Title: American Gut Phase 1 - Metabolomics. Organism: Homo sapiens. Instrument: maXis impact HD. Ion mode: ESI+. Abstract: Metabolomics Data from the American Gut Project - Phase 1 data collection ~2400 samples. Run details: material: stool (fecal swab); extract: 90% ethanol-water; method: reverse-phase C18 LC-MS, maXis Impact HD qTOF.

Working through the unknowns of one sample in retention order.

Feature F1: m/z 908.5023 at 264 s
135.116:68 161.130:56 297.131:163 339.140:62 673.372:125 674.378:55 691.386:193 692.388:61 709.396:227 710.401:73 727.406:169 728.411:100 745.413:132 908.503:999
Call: C47H74NO16+; most likely C47H73NO16 as [M+H]+. No structure assigned.
Assigned peaks: 908.503 C47H74NO16+ (precursor); 745.413 C41H61O12+ (C6H13NO4 lost); 709.396 C34H61O15+ (C13H13NO lost); 691.386 C34H59O14+; 297.131 C15H21O6+; 135.116 C10H15+
Ranked candidates: Nystatin, CC1C=CC=CCCC=CC=CC=CC=CC(OC2OC(C)C(O)C(N)C2O)CC2OC(O)(CC(O)C(O)CCC(O)CC(O)CC(O)CC(=O)OC(C)C(C)C1O)CC(O)C2C(=O)O as [M+H-H2O]+, p=0.09; CC1C=CC=CC=CC=CC=CC=CC=CC(OC2OC(C)C(O)C(N)C2O)CC2OC(O)(CC(O)CC(O)C(O)CCC(O)CC(O)CC(=O)OC(C)C(C)C1)CC(O)C2C(=O)O as [M+H]+, p=0.05; CC1C=CC=CC=CC=CC=CC=CC=CC(OC2OC(C)C(O)C(N)C2O)CC2OC(O)(CCC2C(=O)O)CC(O)CC(O)C(O)CCC(O)CC(O)CC(=O)OC(C)C(C)C1O as [M+H]+, p=0.04; CC1C=CC=CC=CC=CC=CC=CC=CC(OC2OC(C)C(O)C(N)C2O)CC2OC(O)(CC(O)CCCC(O)CC(O)CC(O)CC(=O)OC(C)C(C)C1O)CC(O)C2C(=O)O as [M+H]+, p=0.03; not listed, p=0.79

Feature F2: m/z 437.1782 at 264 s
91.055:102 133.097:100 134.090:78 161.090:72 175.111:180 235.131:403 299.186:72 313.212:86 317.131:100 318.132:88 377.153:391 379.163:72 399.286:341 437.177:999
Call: Ion formula C20H30NaO9+; adduct and structure open. A better scan would help confirm this.

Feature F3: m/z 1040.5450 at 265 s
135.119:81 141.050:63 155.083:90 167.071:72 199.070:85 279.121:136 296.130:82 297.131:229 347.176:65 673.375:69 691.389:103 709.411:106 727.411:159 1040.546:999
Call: No confident match or formula.

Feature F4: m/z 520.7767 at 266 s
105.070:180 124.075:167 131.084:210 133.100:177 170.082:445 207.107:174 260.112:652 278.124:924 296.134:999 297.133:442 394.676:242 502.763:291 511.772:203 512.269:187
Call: Fragments with one fitting formula: 133.100 C10H13+, 131.084 C10H11+, 105.070 C8H9+.

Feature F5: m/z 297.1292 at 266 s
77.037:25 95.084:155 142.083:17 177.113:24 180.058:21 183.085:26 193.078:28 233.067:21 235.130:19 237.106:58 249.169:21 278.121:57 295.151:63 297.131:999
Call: Ion formula C13H22NaO6+; adduct and structure open. A better scan would help confirm this.

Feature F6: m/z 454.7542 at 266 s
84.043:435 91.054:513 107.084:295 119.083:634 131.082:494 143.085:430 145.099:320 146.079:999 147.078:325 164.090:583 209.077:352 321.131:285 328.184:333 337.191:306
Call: Fragments with one fitting formula: 143.085 C11H11+, 107.084 C8H11+, 91.054 C7H7+, 84.043 C4H6NO+.

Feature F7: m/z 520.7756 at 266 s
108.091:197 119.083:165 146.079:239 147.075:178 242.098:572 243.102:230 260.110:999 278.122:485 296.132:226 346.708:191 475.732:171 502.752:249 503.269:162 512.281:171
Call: No confident match or formula.

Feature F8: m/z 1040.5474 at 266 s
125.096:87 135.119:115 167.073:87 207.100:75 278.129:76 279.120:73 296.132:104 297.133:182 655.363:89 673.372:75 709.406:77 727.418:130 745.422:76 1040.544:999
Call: No confident match or formula.

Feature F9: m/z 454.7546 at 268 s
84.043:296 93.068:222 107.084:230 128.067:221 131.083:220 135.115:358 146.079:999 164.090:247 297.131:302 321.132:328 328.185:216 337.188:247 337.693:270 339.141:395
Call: Unknown.

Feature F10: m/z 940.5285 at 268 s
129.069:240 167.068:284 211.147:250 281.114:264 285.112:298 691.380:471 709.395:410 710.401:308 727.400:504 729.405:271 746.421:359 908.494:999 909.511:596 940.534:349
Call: Best ion formula, uncertain: C48H78NO17+. A better scan would help confirm this.
Assigned peaks: 940.534 C48H78NO17+ (precursor); 909.511 C47H75NO16+•; 908.494 C47H74NO16+ (CH4O lost); 746.421 C41H62O12+•; 729.405 C37H61O14+; 727.400 C33H61NO16+•; 709.395 C34H61O15+; 691.380 C33H57NO14+•; 285.112 C17H17O4+; 211.147 C16H19+; 129.069 C10H9+
Ranked candidates for C48H77NO17 [M+H]+: COC(=O)C1C(O)CC2(O)CC(O)C(O)CCC(O)CC(O)CC(O)CC(=O)OC(C)C(C)C(O)C(C)C=CC=CCCC=CC=CC=CC=CC(OC3OC(C)C(O)C(N)C3O)CC1O2, p=0.24; COC(=O)C1C(O)CC2(O)CC(O)CC(O)C(O)CCC(O)CC(O)CC(=O)OC(C)C(C)C(O)C(C)C=CC=CCCC=CC=CC=CC=CC(OC3OC(C)C(O)C(N)C3O)CC1O2, p=0.10; not listed, p=0.66

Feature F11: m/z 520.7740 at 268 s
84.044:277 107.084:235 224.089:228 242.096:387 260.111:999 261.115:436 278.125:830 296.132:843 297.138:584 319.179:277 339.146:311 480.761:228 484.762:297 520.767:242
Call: Fragments with one fitting formula: 107.084 C8H11+, 84.044 C4H6NO+.

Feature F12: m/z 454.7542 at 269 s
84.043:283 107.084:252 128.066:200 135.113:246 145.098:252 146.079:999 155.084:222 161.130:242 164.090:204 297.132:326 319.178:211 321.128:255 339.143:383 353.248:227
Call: Fragments with one fitting formula: 107.084 C8H11+.

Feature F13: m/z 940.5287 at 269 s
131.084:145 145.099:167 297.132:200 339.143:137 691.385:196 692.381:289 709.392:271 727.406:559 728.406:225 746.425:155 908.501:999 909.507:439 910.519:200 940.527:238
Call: Best ion formula, uncertain: C48H78NO17+.
Assigned peaks: 940.527 C48H78NO17+ (precursor); 910.519 C47H76NO16+ (CH2O lost); 909.507 C47H75NO16+•; 908.501 C47H74NO16+ (CH4O lost); 728.406 C33H62NO16+; 727.406 C34H63O16+; 691.385 C34H59O14+; 339.143 C17H23O7+; 297.132 C15H21O6+
Ranked candidates: COC(=O)C1C(O)CC2(O)CC(O)C(O)CCC(O)CC(O)CC(O)CC(=O)OC(C)C(C)C(O)C(C)C=CC=CCCC=CC=CC=CC=CC(OC3OC(C)C(O)C(N)C3O)CC1O2 as [M+H]+, p=0.14; CC1C=CC=CC=CC=CC=CC=CC=CC(OC2OC(C)C(O)C(C)C2O)CC2OC(O)(CC(O)CC(O)C(O)CCC(O)CC(O)CC(=O)OC(C)C(C)C1O)CC(O)C2C(=O)O as [M+NH4]+, p=0.04; not listed, p=0.82

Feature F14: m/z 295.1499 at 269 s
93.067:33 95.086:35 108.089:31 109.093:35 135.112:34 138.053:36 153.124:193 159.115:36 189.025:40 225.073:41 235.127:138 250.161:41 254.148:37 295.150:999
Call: Best ion formula, uncertain: C14H24NaO5+. A better scan would help confirm this.

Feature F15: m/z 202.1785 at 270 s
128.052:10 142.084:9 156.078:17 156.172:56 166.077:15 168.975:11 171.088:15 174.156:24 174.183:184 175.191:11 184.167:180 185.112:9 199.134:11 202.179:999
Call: Precursor loses H2O to 184.167, CO to 174.183, CH2O2 to 156.172.

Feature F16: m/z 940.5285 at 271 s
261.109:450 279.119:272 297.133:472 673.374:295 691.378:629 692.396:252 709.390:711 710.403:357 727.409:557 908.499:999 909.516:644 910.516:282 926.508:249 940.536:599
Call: Precursor loses CH2O to 910.516, CH4O to 908.499.

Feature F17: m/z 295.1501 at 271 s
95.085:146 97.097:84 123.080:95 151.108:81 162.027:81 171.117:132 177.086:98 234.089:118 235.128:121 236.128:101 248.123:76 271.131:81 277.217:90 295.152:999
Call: Best ion formula, uncertain: C14H24NaO5+. A better scan would help confirm this.

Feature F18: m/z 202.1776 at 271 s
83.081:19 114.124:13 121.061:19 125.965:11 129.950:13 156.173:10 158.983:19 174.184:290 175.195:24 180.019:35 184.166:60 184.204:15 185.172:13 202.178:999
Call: Precursor loses H2O to 184.166, CO to 174.184.

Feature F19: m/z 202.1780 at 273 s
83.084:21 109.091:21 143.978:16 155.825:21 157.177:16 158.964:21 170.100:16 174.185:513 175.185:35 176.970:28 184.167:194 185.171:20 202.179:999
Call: Precursor loses H2O to 184.167. Fragments with one fitting formula: 174.185 C10H24NO+.

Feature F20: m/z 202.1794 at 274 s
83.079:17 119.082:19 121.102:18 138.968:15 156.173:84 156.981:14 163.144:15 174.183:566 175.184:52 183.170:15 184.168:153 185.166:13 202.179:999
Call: Ion formula C11H24NO2+; adduct and structure open. A better scan would help confirm this.

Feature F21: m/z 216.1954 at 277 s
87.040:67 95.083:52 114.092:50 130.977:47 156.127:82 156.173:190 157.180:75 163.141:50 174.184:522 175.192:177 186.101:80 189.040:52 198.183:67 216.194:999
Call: Precursor loses C2H2O to 174.184. Fragments with one fitting formula: 114.092 C6H12NO+.

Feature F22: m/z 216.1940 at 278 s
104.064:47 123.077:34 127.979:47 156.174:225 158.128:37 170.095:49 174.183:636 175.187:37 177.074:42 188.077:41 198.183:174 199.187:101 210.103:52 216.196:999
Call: Precursor loses H2O to 198.183, C2H2O to 174.183. Fragments with one fitting formula: 158.128 C7H16N3O+, 156.174 C10H22N+.

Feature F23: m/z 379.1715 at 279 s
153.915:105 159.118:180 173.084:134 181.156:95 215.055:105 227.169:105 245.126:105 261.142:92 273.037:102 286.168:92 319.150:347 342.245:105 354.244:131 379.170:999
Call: Best ion formula, uncertain: C18H28NaO7+. A better scan would help confirm this.

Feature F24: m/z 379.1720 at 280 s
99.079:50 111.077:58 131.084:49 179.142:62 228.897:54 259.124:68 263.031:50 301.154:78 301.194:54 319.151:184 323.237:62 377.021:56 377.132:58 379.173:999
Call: Best ion formula, uncertain: C18H28NaO7+.

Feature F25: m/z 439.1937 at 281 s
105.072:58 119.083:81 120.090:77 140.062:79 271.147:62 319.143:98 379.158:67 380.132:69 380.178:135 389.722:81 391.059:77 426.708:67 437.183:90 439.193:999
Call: Best ion formula, uncertain: C20H32NaO9+. A better scan would help confirm this.

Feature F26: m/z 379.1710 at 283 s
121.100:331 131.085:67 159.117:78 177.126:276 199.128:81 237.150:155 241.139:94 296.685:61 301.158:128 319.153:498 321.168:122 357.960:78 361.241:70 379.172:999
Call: C18H28NaO7+; most likely C18H28O7 as [M+Na]+. No structure assigned. Likely class: Carboxylic acids and derivatives. A better scan would help confirm this.
Assigned peaks: 379.172 C18H28NaO7+ (precursor); 319.153 C18H23O5+ (H5NaO2 lost); 177.126 C12H17O+; 159.117 C12H15+; 131.085 C10H11+

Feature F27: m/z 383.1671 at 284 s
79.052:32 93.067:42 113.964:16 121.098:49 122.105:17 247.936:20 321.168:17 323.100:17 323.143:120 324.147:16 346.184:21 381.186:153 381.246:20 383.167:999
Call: Best ion formula, uncertain: C17H28NaO8+.

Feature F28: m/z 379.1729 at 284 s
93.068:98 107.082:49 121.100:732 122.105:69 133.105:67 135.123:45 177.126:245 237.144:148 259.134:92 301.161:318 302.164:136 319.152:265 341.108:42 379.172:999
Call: C18H28NaO7+; most likely C18H28O7 as [M+Na]+. No structure assigned.

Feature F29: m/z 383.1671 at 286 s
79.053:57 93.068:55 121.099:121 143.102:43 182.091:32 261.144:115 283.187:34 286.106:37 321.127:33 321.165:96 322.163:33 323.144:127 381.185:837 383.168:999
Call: C17H28NaO8+; most likely C17H28O8 as [M+Na]+. No structure assigned.
